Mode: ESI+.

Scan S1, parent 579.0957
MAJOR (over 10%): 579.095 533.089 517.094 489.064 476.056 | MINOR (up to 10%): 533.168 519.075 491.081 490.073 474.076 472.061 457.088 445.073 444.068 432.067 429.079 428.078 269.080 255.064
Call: Ranked ion formulas (unconfirmed): C23H24NaO16+ 0.89. The first would be C23H24O16 as [M+Na]+. If C23H24NaO16+: fragment formulas: 533.089 C22H22NaO14+, 519.075 C23H19O14+, 517.094 C22H22NaO13+, 491.081 C22H19O13+, 489.064 C22H17O13+, 255.064 C15H11O4+. Retention 9.9 min.

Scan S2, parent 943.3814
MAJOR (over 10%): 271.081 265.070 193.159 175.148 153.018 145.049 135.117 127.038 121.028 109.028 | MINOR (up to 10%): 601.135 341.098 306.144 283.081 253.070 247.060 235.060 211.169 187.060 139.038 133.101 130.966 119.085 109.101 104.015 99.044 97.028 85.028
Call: Small ions: 145.049 C6H9O4+, 139.038 C7H7O3+, 135.117 C10H15+, 127.038 C6H7O3+, 109.028 C6H5O2+. Retention 10.1 min.

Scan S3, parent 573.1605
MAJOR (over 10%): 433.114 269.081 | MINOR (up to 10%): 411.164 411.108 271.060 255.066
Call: Tentative composition C28H29O13+. Retention 10.2 min.

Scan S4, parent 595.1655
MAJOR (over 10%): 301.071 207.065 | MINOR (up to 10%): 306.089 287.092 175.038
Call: Fragments: 207.065 C11H11O4+, 175.038 C10H7O3+. Ion formula C27H31O15+; adduct and structure open. Retention 10.7 min.

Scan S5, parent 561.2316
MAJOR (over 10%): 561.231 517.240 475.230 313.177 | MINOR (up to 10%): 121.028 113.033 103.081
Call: Neutral losses: CO2 to 517.240. Tentative composition C27H38NaO11+. Retention 10.9 min.

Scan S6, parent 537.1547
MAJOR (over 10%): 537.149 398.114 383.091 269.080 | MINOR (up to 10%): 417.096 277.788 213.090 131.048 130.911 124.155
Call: Possibly a dimer of the ion at 269.080. Ranked ion formulas (unconfirmed): C32H25O8+ 0.84. The first would be C32H24O8 as [M+H]+. If C32H25O8+: main product ions: 383.091 C24H15O5+, 269.080 C16H13O4+, 213.090 C14H13O2+. Retention 10.9 min.

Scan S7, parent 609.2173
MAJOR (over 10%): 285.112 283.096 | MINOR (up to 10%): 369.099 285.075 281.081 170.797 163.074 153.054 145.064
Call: Small ions: 153.054 C8H9O3+. Ranked ion formulas (unconfirmed): C29H37O14+ 0.83. The first would be C29H36O14 as [M+H]+. Retention 10.9 min.

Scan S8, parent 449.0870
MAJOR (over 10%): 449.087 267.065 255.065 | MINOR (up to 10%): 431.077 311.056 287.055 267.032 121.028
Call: Ranked ion formulas (unconfirmed): C19H22NaO9S+ 0.29. Retention 11.0 min.

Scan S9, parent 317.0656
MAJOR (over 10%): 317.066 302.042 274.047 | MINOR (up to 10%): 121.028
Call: Ion formula C16H13O7+; adduct and structure open. Retention 11.2 min.

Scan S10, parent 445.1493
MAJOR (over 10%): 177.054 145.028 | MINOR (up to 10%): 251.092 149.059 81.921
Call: [M+H]+ of C23H24O9; best candidate, uncertain: Diferuloyl glycerol, COc1cc(C=CC(=O)OCC(O)COC(=O)C=Cc2ccc(O)c(OC)c2)ccc1O. Class: Cinnamic acids and derivatives. Retention 12.1 min.
Ranked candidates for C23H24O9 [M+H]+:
  Diferuloyl glycerol, COc1cc(C=CC(=O)OCC(O)COC(=O)C=Cc2ccc(O)c(OC)c2)ccc1O: 0.60
  1,2-diferuloyl-glycerol, COc1cc(C=CC(=O)OCC(CO)OC(=O)C=Cc2ccc(O)c(OC)c2)ccc1O: 0.26
  none of these: 0.14

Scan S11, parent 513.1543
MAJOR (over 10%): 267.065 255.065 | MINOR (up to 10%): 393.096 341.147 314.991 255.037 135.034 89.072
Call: Tentative composition C30H25O8+. Retention 12.4 min.

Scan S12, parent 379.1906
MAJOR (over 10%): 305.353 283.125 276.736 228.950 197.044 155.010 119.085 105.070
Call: Small ions: 119.085 C9H11+, 105.070 C8H9+. Retention 14.8 min.

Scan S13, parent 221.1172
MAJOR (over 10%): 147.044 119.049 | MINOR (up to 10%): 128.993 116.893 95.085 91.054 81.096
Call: C13H17O3+; most likely C13H16O3 as [M+H]+. No structure assigned. Retention 15.0 min.

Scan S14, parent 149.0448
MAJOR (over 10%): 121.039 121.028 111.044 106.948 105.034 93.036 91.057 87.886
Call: Small ions: 121.039 C6H5N2O+, 111.044 C6H7O2+. Retention 15.1 min.

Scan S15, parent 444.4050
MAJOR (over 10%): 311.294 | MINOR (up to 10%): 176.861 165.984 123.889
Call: Ion formula C26H54NO4+; adduct and structure open. Retention 15.3 min.

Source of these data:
Sample origin: Sorghum bicolor
MS platform: Orbitrap Fusion
Material: root
Strain: accession PI56
Method: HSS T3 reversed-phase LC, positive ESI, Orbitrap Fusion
Title: Sorghum Root Metabolomics
Accession: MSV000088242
